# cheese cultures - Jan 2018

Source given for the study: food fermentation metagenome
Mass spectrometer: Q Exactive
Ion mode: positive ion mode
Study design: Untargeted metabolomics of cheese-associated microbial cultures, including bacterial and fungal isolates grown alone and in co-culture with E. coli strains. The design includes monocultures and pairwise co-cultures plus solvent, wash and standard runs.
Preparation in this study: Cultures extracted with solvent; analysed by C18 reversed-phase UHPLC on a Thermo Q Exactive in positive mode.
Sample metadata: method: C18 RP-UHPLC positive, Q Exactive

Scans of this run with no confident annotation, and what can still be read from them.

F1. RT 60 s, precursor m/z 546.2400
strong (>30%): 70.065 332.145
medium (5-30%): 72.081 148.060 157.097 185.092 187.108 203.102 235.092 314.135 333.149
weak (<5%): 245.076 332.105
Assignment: By mass alone: 157.097 C7H13N2O2+, 72.081 C4H10N+, 70.065 C4H8N+. Commonly read as 70.065 (proline immonium), though other structures fit. Candidate ion formulas, none certain: C22H36N5O11+, score 0.23.

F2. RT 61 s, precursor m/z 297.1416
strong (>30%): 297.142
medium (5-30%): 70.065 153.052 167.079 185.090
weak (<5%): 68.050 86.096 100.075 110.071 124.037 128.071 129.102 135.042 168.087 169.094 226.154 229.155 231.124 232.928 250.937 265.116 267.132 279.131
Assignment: Likely formula C12H22N2O5 ([M+Na]+, ion C12H22N2NaO5+). (p = 0.74).
Peak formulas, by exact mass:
m/z 68.050 C4H6N+
m/z 70.065 C4H8N+
m/z 86.096 C5H12N+
m/z 100.075 C5H10NO+
m/z 124.037 C4H7NNaO2+
m/z 128.071 C6H10NO2+
m/z 129.102 C6H13N2O+
m/z 135.042 C6H8NaO2+
m/z 153.052 C6H10NaO3+
m/z 167.079 C6H12N2NaO2+
m/z 168.087 C5H14NO5+
m/z 169.094 C6H14N2NaO2+
m/z 185.090 C6H14N2NaO3+
m/z 229.155 C11H21N2O3+ (CHNaO2 lost)
m/z 265.116 C11H18N2NaO4+ (CH4O lost)
m/z 267.132 C11H20N2NaO4+ (CH2O lost)
m/z 279.131 C12H20N2NaO4+ (H2O lost)
m/z 297.142 precursor
Chance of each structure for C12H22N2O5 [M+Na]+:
COC(=O)C(N)CCCN(O)C(=O)C=C(C)CCO (in silico) (0.17)
something else (0.83)

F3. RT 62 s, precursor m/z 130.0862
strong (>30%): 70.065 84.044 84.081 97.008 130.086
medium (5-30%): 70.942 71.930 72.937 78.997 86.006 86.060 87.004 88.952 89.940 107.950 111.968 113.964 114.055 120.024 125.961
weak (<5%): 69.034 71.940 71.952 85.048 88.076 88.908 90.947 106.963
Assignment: Best ion formula, uncertain: C6H12NO2+. The call may need more than this one scan. (p = 0.81).
Peak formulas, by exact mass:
m/z 70.065 C4H8N+ (C2H4O2 lost)
m/z 84.044 C4H6NO+ (C2H6O lost)
m/z 84.081 C5H10N+ (CH2O2 lost)
m/z 86.060 C4H8NO+ (C2H4O lost)
m/z 88.076 C4H10NO+ (C2H2O lost)
m/z 114.055 C5H8NO2+ (CH4 lost)
m/z 130.086 precursor

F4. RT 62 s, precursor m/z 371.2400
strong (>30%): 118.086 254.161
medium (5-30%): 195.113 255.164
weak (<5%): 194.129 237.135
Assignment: By mass alone: 118.086 C5H12NO2+.

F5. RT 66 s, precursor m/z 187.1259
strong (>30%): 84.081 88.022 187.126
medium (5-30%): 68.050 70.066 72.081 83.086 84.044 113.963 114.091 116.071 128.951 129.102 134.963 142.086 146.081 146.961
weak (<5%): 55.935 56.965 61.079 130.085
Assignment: Best ion formula, uncertain: C9H19N2S+. A better scan would help confirm this. (p = 0.90).
Peak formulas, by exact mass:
m/z 68.050 C4H6N+
m/z 70.066 C4H8N+
m/z 72.081 C4H10N+
m/z 83.086 C6H11+
m/z 84.081 C5H10N+
m/z 88.022 C3H6NS+ (C6H13N lost)
m/z 187.126 precursor
Chance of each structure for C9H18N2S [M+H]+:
3-cyclohexyl-1,1-dimethylthiourea, CN(C)C(=S)NC1CCCCC1 (0.34)
something else (0.66)

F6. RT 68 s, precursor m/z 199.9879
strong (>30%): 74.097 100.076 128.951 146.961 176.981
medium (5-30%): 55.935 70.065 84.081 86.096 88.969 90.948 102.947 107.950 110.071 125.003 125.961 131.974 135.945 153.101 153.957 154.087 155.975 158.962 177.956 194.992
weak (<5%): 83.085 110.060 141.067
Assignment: Reads as inorganic or metal-containing ion. (p = 0.80)

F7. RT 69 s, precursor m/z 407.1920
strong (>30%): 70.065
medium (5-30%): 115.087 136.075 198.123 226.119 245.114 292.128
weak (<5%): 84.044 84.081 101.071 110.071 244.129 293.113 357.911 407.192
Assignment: Likely Pro-Gln-Tyr, NC(=O)CCC(NC(=O)C1CCCN1)C(=O)NC(Cc1ccc(O)cc1)C(=O)O or a close isomer (C19H26N4O6, [M+H]+). Class: Polypeptides. (p = 0.74).
Peak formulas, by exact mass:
m/z 70.065 C4H8N+
m/z 84.044 C4H6NO+
m/z 115.087 C5H11N2O+
m/z 136.075 C8H10NO+
m/z 198.123 C9H16N3O2+
m/z 226.119 C10H16N3O3+
m/z 245.114 C10H17N2O5+
m/z 292.128 C14H18N3O4+
m/z 293.113 C14H17N2O5+
m/z 407.192 precursor
Chance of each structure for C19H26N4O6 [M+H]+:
Pro-Gln-Tyr, NC(=O)CCC(NC(=O)C1CCCN1)C(=O)NC(Cc1ccc(O)cc1)C(=O)O (0.74)
something else (0.26)

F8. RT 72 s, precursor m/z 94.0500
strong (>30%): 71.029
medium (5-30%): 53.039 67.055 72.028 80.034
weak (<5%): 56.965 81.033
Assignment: Best ion formula, uncertain: C2H8NO3+. Another ion of the same compound would help confirm this. Some main peaks are unassigned, so the spectrum may be mixed.

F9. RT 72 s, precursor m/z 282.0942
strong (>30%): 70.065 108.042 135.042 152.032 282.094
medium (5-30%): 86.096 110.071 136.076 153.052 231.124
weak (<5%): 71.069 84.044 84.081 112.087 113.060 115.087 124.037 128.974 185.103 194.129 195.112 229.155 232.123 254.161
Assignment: Best ion formula, uncertain: C11H17NNaO6+. (p = 0.66).
Peak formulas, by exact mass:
m/z 70.065 C4H8N+
m/z 86.096 C5H12N+
m/z 108.042 C4H7NNaO+
m/z 135.042 C6H8NaO2+
m/z 136.076 C8H10NO+
m/z 152.032 C5H7NNaO3+
m/z 153.052 C6H10NaO3+
m/z 282.094 precursor

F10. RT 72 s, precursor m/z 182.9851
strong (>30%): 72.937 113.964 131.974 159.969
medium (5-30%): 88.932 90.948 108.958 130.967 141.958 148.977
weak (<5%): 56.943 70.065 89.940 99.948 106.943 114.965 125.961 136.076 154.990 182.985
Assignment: Reads as inorganic or metal-containing ion. (p = 0.80)

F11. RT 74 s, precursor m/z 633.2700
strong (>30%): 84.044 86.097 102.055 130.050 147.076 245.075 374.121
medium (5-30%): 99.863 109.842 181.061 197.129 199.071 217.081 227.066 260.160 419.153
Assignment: By mass alone: 147.076 C5H11N2O3+, 130.050 C5H8NO3+, 102.055 C4H8NO2+, 86.097 C5H12N+, 84.044 C4H6NO+. Commonly read as 86.097 (leucine or isoleucine immonium), 84.044 (glutamate or glutamine fragment), though other structures fit.

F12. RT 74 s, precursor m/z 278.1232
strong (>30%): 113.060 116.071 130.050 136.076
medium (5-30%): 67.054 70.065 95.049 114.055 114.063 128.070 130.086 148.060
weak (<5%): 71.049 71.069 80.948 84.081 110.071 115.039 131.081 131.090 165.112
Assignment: Likely formula C11H19NO7 ([M+H]+, ion C11H20NO7+). Class: Carboxylic acids and derivatives. (p = 0.75).
Peak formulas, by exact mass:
m/z 67.054 C5H7+
m/z 70.065 C4H8N+
m/z 84.081 C5H10N+
m/z 95.049 C6H7O+
m/z 113.060 C6H9O2+
m/z 114.055 C5H8NO2+
m/z 115.039 C5H7O3+
m/z 116.071 C5H10NO2+
m/z 128.070 C6H10NO2+
m/z 130.050 C5H8NO3+
m/z 130.086 C6H12NO2+
m/z 136.076 C8H10NO+
m/z 148.060 C5H10NO4+

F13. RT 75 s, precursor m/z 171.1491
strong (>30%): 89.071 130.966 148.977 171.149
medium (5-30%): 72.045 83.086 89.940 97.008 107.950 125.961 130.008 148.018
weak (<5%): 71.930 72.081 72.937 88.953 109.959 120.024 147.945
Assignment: Best ion formula, uncertain: C9H19N2O+. Some main peaks are unassigned, so the spectrum may be mixed.

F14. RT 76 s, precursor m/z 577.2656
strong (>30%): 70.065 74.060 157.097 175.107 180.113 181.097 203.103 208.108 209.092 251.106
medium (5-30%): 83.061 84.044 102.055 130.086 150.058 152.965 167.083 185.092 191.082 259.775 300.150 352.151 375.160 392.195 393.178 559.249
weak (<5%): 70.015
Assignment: Likely formula C23H40N6O9S ([M+H]+, ion C23H41N6O9S+). (p = 0.86).
Peak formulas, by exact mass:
m/z 70.065 C4H8N+
m/z 74.060 C3H8NO+
m/z 83.061 C4H7N2+
m/z 84.044 C4H6NO+
m/z 102.055 C4H8NO2+
m/z 130.086 C6H12NO2+
m/z 150.058 C5H12NO2S+
m/z 157.097 C7H13N2O2+
m/z 175.107 C7H15N2O3+
m/z 180.113 C9H14N3O+
m/z 181.097 C9H13N2O2+
m/z 185.092 C8H13N2O3+
m/z 191.082 C10H11N2O2+
m/z 203.103 C8H15N2O4+
m/z 208.108 C10H14N3O2+
m/z 209.092 C10H13N2O3+
m/z 352.151 C16H22N3O6+
m/z 375.160 C16H27N2O6S+
m/z 392.195 C15H30N5O5S+
Chance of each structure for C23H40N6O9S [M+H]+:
CSCCC(NC(=O)C(NC(=O)C(NC(=O)C1CCCN1C(=O)C(N)CCC(N)=O)C(C)O)C(C)O)C(=O)O (in silico) (0.15)
something else (0.85)

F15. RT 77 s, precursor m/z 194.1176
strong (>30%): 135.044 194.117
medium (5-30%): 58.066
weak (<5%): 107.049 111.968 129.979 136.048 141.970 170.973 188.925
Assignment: Likely formula C11H16NO2 ([M]+, ion C11H16NO2+). (p = 0.88).
Peak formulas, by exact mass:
m/z 58.066 C3H8N+
m/z 135.044 C8H7O2+ (C3H9N lost)
m/z 194.117 precursor
Chance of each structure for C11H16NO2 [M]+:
(4-carboxyphenyl)methyl-trimethylazanium, C[N+](C)(C)Cc1ccc(C(=O)O)cc1 (0.57)
(3-carboxyphenyl)methyl-trimethylazanium, C[N+](C)(C)Cc1cccc(C(=O)O)c1 (0.06)
something else (0.37)

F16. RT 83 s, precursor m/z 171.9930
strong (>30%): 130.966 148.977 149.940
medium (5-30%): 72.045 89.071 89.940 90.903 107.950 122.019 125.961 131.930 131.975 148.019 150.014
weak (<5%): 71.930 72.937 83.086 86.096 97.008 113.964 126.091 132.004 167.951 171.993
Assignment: Reads as inorganic or metal-containing ion. (p = 0.80)

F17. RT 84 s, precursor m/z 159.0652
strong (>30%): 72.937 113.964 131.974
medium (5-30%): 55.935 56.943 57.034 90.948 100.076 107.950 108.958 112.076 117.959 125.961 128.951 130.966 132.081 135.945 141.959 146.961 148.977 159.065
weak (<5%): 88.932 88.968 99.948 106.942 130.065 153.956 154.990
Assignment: Best ion formula, uncertain: C7H11O4+. The call may need more than this one scan. Some main peaks are unassigned, so the spectrum may be mixed.

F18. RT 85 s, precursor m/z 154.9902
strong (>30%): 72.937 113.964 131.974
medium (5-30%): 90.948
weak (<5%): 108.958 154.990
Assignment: Reads as inorganic or metal-containing ion. (p = 0.80)

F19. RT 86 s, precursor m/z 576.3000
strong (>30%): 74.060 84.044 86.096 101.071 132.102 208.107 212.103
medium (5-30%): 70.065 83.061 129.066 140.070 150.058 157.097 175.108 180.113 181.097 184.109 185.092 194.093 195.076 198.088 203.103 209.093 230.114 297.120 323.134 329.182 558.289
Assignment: Neutral losses: H2O to 558.289. By mass alone: 157.097 C7H13N2O2+, 140.070 C7H10NO2+, 132.102 C6H14NO2+, 129.066 C5H9N2O2+, 101.071 C4H9N2O+, 86.096 C5H12N+, 84.044 C4H6NO+, 83.061 C4H7N2+, 74.060 C3H8NO+, 70.065 C4H8N+. Commonly read as 86.096 (leucine or isoleucine immonium), 84.044 (glutamate or glutamine fragment), 70.065 (proline immonium), though other structures fit.
